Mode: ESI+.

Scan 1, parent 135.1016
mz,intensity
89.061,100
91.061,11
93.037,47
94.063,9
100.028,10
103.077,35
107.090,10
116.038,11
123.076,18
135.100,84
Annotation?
Likely formula C6H14O3 ([M+H]+, ion C6H15O3+). tR 49 s.

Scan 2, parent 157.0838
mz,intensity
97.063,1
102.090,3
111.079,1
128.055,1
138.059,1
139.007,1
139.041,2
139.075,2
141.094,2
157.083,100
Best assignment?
Best ion formula, uncertain: C6H14NaO3+. This ion alone may not settle the call. tR 51 s.

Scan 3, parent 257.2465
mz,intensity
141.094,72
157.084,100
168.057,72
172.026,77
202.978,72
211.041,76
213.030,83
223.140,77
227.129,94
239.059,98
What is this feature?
Best ion formula, uncertain: C16H33O2+. A better scan would help confirm this. Much of the strong signal is not assigned to this ion. tR 56 s.

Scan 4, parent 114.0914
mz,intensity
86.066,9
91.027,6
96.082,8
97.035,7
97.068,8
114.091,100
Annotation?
Likely formula C6H11NO ([M+H]+, ion C6H12NO+). tR 57 s.

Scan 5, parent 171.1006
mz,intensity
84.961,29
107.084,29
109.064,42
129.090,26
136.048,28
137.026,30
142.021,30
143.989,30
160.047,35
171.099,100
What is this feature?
Neutral losses: C2H2O to 129.090, CH2O2 + H2O to 107.084. No formula scored well. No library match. tR 62 s.

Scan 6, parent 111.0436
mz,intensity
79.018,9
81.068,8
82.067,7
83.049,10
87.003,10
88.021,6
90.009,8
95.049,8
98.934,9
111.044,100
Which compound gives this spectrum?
Best ion formula, uncertain: C6H7O2+. A better scan would help confirm this. tR 64 s.

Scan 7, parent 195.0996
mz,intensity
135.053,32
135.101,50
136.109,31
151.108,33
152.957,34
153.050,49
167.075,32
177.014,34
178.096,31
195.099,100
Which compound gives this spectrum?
Best ion formula, uncertain: C9H16NaO3+. This ion alone may not settle the call. Much of the strong signal is not assigned to this ion. tR 68 s.

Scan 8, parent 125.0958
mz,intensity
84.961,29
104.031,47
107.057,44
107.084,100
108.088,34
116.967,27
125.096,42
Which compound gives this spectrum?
Best ion formula, uncertain: C8H13O+. A better scan would help confirm this. tR 69 s.

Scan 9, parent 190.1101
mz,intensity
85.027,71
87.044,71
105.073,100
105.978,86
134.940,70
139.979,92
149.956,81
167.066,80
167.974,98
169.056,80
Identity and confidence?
No formula scored well. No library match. tR 72 s.

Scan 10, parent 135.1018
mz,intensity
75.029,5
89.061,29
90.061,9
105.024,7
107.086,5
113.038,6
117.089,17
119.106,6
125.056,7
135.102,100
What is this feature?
Likely formula C6H14O3 ([M+H]+, ion C6H15O3+). tR 85 s.

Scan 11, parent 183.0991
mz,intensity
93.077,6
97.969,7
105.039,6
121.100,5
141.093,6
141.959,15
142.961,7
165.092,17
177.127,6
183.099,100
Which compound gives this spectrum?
Best ion formula, uncertain: C6H11N6O+. A better scan would help confirm this. tR 85 s.

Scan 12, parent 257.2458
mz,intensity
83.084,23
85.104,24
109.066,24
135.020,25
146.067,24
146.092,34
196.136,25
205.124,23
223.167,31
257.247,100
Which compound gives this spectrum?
Best ion formula, uncertain: C16H33O2+. A better scan would help confirm this. Much of the strong signal is not assigned to this ion. tR 85 s.

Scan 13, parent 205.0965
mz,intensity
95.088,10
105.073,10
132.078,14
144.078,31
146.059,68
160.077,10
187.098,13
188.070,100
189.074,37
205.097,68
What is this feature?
Likely formula C11H12N2O2 ([M+H]+, ion C11H13N2O2+). A better scan would help confirm this. Estimated probability 0.81. tR 86 s.
Candidates for C11H12N2O2 [M+H]+, with the chance of each: 2-(1H-indol-3-ylmethylamino)acetic acid, O=C(O)CNCc1c[nH]c2ccccc12, p=0.12; Tryptophan, NC(Cc1c[nH]c2ccccc12)C(=O)O, p=0.11; something else, p=0.77
Peak assignments: 146.059 C9H8NO+ (loss of C2H5NO); 188.070 C11H10NO2+ (loss of NH3); 205.097 C11H13N2O2+ (precursor)

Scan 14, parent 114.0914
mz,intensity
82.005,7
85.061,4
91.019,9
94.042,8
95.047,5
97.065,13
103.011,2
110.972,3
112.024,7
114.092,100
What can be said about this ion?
Composition C6H12NO+; not identified further. tR 87 s.

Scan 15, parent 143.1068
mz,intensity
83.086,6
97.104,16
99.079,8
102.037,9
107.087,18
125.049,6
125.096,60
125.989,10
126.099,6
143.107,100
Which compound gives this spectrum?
Composition C8H15O2+; not identified further. tR 88 s.

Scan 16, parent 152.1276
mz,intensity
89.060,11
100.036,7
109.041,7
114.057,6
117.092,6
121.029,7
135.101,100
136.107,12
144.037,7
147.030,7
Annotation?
Best ion formula, uncertain: C6H18NO3+. Estimated probability 0.71. tR 88 s.
Peak assignments: 89.060 C4H9O2+ (loss of C2H9NO); 117.092 C6H13O2+ (loss of H2O + NH3); 135.101 C6H15O3+ (loss of NH3)

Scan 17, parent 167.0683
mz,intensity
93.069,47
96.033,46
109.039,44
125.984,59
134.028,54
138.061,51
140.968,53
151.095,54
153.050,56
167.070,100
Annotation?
Low-mass fragments fit 109.039 C5H5N2O+, 93.069 C7H9+. No formula scored well. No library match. tR 90 s.

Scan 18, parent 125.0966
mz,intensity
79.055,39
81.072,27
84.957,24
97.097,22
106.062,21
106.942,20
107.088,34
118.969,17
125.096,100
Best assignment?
Best ion formula, uncertain: C8H13O+. tR 100 s.

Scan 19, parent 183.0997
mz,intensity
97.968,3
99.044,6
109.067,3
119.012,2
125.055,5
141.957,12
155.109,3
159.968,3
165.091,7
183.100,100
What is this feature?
No formula scored well. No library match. tR 117 s.

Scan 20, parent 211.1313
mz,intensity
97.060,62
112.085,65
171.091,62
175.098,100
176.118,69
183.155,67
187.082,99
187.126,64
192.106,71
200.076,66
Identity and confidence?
No formula scored well. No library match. tR 118 s.

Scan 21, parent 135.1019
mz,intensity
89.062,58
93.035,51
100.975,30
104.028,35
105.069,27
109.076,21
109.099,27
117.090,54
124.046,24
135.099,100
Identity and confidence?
No formula scored well. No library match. tR 121 s.

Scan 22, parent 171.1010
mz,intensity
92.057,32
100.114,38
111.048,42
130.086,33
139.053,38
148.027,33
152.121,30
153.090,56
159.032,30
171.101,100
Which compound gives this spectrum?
Best ion formula, uncertain: C9H15O3+. Much of the strong signal is not assigned to this ion. tR 122 s.

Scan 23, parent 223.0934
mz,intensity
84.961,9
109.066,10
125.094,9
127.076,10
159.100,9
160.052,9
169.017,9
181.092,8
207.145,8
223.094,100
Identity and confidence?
Best ion formula, uncertain: C10H16NaO4+. A better scan would help confirm this. tR 125 s.

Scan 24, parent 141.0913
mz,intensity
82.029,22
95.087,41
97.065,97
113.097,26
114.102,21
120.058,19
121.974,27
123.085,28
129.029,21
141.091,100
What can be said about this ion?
Composition C8H13O2+; not identified further. tR 128 s.

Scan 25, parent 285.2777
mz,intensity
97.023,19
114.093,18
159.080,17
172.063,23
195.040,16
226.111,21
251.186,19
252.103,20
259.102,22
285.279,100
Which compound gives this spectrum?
Best ion formula, uncertain: C18H37O2+. A better scan would help confirm this. Much of the strong signal is not assigned to this ion. tR 131 s.

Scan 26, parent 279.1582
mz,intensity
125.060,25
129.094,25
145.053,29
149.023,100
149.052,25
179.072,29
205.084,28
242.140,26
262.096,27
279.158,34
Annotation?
Best ion formula, uncertain: C16H23O4+. Much of the strong signal is not assigned to this ion. tR 132 s.

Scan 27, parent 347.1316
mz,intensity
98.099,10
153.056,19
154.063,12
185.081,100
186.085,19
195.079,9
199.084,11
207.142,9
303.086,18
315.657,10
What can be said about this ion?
Likely formula C15H22O9 ([M+H]+, ion C15H23O9+). A better scan would help confirm this. Estimated probability 0.73. tR 146 s.
Peak assignments: 154.063 C8H10O3+•; 185.081 C9H13O4+ (loss of C6H10O5); 195.079 C14H11O+ (loss of CH12O8)

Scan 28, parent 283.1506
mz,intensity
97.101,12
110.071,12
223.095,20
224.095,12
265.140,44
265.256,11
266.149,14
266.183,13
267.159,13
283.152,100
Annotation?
Neutral losses: H2O to 265.140. Low-mass fragments fit 97.101 C7H13+. Ranked ion formulas (unconfirmed): C13H24NaO5+ (score 0.10, explains 62%). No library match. tR 147 s.

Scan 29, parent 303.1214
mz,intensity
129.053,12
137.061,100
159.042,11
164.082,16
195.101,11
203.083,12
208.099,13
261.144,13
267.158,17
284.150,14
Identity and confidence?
Composition C17H19O5+; not identified further. A better scan would help confirm this. Much of the strong signal is not assigned to this ion. tR 151 s.

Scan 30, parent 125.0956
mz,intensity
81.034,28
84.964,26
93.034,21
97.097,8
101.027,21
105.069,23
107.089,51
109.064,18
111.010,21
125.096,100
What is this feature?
Composition C8H13O+; not identified further. A better scan would help confirm this. tR 151 s.

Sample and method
Organism or sample type: Homo sapiens
MS platform: maXis
Material: skin of right hand
Study: Amazon urbanization skin and environmental samples
MassIVE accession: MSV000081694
